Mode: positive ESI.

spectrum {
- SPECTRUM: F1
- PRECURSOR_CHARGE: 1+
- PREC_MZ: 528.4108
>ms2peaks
mz:71.085 int:11 "C5H11+"
mz:73.064 int:4
mz:85.101 int:11 "C6H13+"
mz:87.044 int:5 "C4H7O2+"
mz:89.059 int:100 "C4H9O2+"
mz:117.091 int:5 "C6H13O2+"
mz:133.086 int:50 "C6H13O3+"
mz:177.112 int:13 "C8H17O4+"
mz:229.217 int:4
mz:283.176 int:3
mz:327.202 int:7 "C14H31O8+"
mz:329.207 int:4
mz:371.228 int:8 "C16H35O9+"
mz:511.386 int:4
}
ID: Tentatively CCCCCCCCCCOCCOCCOCCOCCOCCOCCOCCOCCO or a related isomer (C26H54O9, [M+NH4]+). Likely class: Organooxygen compounds. Confidence 0.70. Eluted at 10.2 min.
Possible structures for C26H54O9 [M+NH4]+ (probability): CCCCCCCCCCOCCOCCOCCOCCOCCOCCOCCOCCO: 0.70; something else: 0.30

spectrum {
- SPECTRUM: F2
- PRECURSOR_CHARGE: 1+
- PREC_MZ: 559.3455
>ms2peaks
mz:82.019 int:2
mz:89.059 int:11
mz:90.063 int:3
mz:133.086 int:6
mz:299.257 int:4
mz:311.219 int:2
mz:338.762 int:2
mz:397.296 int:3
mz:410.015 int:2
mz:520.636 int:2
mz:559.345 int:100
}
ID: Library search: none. Formula: undetermined. Small ions: 133.086 C6H13O3+, 89.059 C4H9O2+. Eluted at 10.1 min.

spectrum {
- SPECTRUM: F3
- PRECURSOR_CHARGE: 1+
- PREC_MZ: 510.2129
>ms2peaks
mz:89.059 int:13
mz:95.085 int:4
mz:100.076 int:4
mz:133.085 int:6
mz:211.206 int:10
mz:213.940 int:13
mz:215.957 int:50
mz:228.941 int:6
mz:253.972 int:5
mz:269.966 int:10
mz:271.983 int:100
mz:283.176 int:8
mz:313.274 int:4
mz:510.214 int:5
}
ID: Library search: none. Formula: undetermined. Small ions: 133.085 C6H13O3+, 89.059 C4H9O2+. Eluted at 10.3 min.

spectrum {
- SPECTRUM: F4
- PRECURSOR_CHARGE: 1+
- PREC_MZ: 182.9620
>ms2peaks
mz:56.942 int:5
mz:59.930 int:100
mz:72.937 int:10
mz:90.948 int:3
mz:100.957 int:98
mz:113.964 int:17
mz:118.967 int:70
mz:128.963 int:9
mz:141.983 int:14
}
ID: Reads as inorganic or metal-containing ion. Confidence 0.80. Eluted at 10.2 min.

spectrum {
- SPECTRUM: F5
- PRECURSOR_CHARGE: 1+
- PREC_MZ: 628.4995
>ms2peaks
mz:87.044 int:6 "C4H7O2+"
mz:89.060 int:100 "C4H9O2+"
mz:95.086 int:2
mz:109.102 int:3
mz:131.071 int:2
mz:133.087 int:63 "C6H13O3+"
mz:177.113 int:13
mz:179.181 int:2
mz:197.191 int:12
mz:221.140 int:3
mz:327.203 int:2
mz:371.231 int:4
mz:415.257 int:33
mz:415.311 int:2
}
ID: Likely formula C32H66O10 ([M+NH4]+, ion C32H70NO10+). Likely class: Organooxygen compounds. A better scan would help confirm this. Confidence 0.92. Eluted at 10.0 min.
Possible structures for C32H66O10 [M+NH4]+ (probability): CCCCCCCCCCCCCCOCCOCCOCCOCCOCCOCCOCCOCCOCCO: 0.45; something else: 0.55

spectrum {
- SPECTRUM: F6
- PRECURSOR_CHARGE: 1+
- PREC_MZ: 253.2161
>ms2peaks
mz:55.054 int:54 "C4H7+"
mz:57.070 int:37 "C4H9+"
mz:67.054 int:54 "C5H7+"
mz:69.070 int:60 "C5H9+"
mz:71.049 int:17 "C4H7O+"
mz:79.054 int:17 "C6H7+"
mz:81.070 int:100 "C6H9+"
mz:83.085 int:23 "C6H11+"
mz:93.070 int:22 "C7H9+"
mz:95.085 int:69 "C7H11+"
mz:97.101 int:18 "C7H13+"
mz:109.101 int:24 "C8H13+"
mz:121.101 int:14 "C9H13+"
mz:147.117 int:14
}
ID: A weak lead: FA 16:1;O, C16H30O3, [M+H-H2O]+. Confidence 0.64. Eluted at 10.0 min.

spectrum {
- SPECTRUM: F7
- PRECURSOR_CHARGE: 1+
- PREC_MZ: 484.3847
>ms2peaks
mz:71.085 int:13 "C5H11+"
mz:73.064 int:4 "C4H9O+"
mz:85.101 int:12 "C6H13+"
mz:87.044 int:3
mz:89.059 int:100 "C4H9O2+"
mz:117.091 int:4
mz:133.086 int:48 "C6H13O3+"
mz:177.112 int:12 "C8H17O4+"
mz:221.139 int:4
mz:229.217 int:4
mz:283.176 int:8 "C12H27O7+"
mz:284.180 int:4
mz:327.201 int:10 "C14H31O8+"
mz:467.359 int:5 "C24H51O8+ (NH3 lost)"
}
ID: Tentatively CCCCCCCCCCOCCOCCOCCOCCOCCOCCOCCO or a related isomer (C24H50O8, [M+NH4]+). Likely class: Organooxygen compounds. Confidence 0.66. Eluted at 10.2 min.
Possible structures for C24H50O8 [M+NH4]+ (probability): CCCCCCCCCCOCCOCCOCCOCCOCCOCCOCCO: 0.66; something else: 0.34

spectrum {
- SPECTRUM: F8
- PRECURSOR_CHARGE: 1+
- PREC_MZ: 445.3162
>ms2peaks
mz:69.034 int:81 "C4H5O+"
mz:69.070 int:51 "C5H9+"
mz:81.034 int:41 "C5H5O+"
mz:81.070 int:26 "C6H9+"
mz:83.086 int:34 "C6H11+"
mz:85.029 int:100 "C4H5O2+"
mz:95.086 int:26 "C7H11+"
mz:97.029 int:58 "C5H5O2+"
mz:97.102 int:39 "C7H13+"
mz:109.029 int:40 "C6H5O2+"
mz:127.040 int:82 "C6H7O3+"
mz:201.077 int:29
mz:247.244 int:27
mz:265.255 int:33
}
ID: Best ion formula, uncertain: C24H45O7+. Confidence 0.79. Eluted at 10.1 min.

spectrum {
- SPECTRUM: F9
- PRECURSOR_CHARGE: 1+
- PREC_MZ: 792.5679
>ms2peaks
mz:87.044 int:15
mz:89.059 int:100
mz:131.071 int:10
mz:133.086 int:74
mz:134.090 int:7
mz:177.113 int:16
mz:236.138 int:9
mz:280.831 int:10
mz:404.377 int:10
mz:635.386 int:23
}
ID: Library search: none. Formula: undetermined. Small ions: 133.086 C6H13O3+, 131.071 C6H11O3+, 89.059 C4H9O2+, 87.044 C4H7O2+. Eluted at 10.0 min.

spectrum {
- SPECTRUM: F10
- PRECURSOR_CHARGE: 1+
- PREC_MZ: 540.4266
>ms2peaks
mz:81.070 int:4 "C6H9+"
mz:87.044 int:5 "C4H7O2+"
mz:89.060 int:100
mz:102.091 int:7 "C5H12NO+"
mz:123.117 int:16 "C9H15+"
mz:133.086 int:65
mz:177.112 int:12
mz:197.190 int:16 "C13H25O+"
mz:239.149 int:5 "C10H23O6+"
mz:283.175 int:5
mz:283.264 int:13 "C18H35O2+"
mz:327.201 int:61
mz:340.321 int:48 "C21H42NO2+"
mz:540.426 int:12 "precursor"
}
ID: Best ion formula, uncertain: C31H58NO6+. Confidence 0.86. Eluted at 10.0 min.

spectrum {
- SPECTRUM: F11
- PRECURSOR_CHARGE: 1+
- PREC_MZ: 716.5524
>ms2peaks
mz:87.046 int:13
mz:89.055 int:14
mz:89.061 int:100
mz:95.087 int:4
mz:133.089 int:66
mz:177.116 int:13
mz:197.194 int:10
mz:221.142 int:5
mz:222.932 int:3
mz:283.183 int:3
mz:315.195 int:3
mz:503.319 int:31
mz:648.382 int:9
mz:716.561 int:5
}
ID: Best ion formula, uncertain: C36H78NO12+. A better scan would help confirm this. Some main peaks are unassigned, so the spectrum may be mixed. Eluted at 10.1 min.

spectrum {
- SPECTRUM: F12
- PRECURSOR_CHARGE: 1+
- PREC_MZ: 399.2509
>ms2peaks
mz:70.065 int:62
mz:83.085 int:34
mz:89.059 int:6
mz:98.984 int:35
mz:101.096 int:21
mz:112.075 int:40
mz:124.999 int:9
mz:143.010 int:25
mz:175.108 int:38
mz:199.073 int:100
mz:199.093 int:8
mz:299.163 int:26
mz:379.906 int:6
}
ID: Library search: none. Formula: undetermined. Small ions: 112.075 C6H10NO+, 101.096 C6H13O+, 89.059 C4H9O2+, 83.085 C6H11+, 70.065 C4H8N+. Eluted at 10.2 min.

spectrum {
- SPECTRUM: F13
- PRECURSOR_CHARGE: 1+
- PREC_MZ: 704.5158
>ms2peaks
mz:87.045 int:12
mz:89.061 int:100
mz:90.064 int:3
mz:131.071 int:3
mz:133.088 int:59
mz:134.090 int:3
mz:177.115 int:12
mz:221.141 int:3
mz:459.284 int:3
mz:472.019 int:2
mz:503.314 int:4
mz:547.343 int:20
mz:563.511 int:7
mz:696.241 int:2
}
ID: Best ion formula, uncertain: C34H74NO13+. A better scan would help confirm this. Eluted at 10.1 min.

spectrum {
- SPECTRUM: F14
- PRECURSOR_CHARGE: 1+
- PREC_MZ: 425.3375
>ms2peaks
mz:84.081 int:69 "C5H10N+"
mz:89.060 int:13
mz:90.063 int:4
mz:126.092 int:100 "C7H12NO+"
mz:133.087 int:8
mz:136.963 int:3
mz:189.125 int:37
mz:219.103 int:4
mz:239.152 int:5
}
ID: Likely formula C24H44N2O4 ([M+H]+, ion C24H45N2O4+). Likely class: Carboxylic acids and derivatives. Confidence 0.87. Eluted at 10.2 min.

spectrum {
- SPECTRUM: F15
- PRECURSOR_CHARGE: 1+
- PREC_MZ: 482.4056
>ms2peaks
mz:87.044 int:3
mz:89.059 int:100
mz:133.085 int:57
mz:177.112 int:13
mz:183.174 int:3
mz:195.122 int:5 "C8H19O5+"
mz:213.941 int:3
mz:215.957 int:6
mz:239.149 int:5 "C10H23O6+"
mz:271.983 int:11
mz:283.175 int:59 "C12H27O7+"
mz:313.274 int:5
mz:314.278 int:2
}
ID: Likely formula C25H52O7 ([M+NH4]+, ion C25H56NO7+). Likely class: Organooxygen compounds. Confidence 0.87. Eluted at 10.1 min.
Possible structures for C25H52O7 [M+NH4]+ (probability): CCCCCCCCCCCCCOCCOCCOCCOCCOCCOCCO: 0.27; CCCCCCCCCCCC(C)OCCOCCOCCOCCOCCOCCO (in silico): 0.08; something else: 0.65

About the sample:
Sample origin: Amycolatopsis japonicum
Mass spectrometer: Orbitrap ID-X
Preparation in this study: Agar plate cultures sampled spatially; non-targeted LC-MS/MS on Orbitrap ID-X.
Setting: agar plate
Study: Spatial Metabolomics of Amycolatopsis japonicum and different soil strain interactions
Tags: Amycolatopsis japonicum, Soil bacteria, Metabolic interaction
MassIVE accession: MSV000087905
